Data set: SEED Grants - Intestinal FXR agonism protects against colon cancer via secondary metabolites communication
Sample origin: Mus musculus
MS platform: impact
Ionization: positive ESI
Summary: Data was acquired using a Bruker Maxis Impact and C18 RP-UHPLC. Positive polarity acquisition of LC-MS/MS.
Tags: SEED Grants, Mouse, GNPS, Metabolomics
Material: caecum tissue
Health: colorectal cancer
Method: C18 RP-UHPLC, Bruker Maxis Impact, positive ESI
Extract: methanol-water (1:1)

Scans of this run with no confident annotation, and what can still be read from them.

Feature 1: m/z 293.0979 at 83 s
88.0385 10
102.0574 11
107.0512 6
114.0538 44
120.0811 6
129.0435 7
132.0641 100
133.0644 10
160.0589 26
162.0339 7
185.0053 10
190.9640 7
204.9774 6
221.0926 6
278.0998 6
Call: Best ion formula, uncertain: C10H17N2O8+. A better scan would help confirm this.

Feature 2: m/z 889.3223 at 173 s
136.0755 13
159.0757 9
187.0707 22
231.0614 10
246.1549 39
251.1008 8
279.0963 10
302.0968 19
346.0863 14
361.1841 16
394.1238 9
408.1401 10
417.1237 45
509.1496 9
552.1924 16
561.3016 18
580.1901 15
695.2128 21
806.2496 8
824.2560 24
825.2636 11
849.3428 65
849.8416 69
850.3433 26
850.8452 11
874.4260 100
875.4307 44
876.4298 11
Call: Low-mass fragments fit 159.0757 C6H11N2O3+, 136.0755 C8H10NO+.

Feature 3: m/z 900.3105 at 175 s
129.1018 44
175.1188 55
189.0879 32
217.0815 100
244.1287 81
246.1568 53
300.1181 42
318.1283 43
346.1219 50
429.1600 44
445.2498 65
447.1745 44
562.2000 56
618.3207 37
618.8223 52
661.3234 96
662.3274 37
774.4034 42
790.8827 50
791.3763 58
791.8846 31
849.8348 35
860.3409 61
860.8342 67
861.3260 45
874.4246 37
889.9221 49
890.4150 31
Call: Low-mass fragments fit 129.1018 C6H13N2O+.
